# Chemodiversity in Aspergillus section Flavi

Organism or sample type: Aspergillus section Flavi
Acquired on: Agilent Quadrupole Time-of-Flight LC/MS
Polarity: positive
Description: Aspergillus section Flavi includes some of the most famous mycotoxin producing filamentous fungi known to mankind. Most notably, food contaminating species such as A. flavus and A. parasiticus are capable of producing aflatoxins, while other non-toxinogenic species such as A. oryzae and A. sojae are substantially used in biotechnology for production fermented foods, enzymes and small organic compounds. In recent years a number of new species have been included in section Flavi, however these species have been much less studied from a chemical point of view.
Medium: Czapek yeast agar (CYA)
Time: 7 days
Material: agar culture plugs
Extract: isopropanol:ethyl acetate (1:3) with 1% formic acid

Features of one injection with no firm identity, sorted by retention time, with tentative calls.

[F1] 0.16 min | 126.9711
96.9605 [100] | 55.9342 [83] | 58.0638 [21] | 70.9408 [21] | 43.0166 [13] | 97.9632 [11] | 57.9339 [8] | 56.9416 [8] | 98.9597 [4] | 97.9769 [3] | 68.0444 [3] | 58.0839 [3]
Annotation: Likely inorganic or metal-containing ion. (p = 0.80)

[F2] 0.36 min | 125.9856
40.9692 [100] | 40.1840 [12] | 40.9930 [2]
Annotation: Likely inorganic or metal-containing ion. A better scan would help confirm this. (p = 0.76)

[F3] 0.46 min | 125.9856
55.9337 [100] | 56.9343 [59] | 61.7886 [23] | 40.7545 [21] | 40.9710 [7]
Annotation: Likely inorganic or metal-containing ion. A better scan would help confirm this. (p = 0.77)
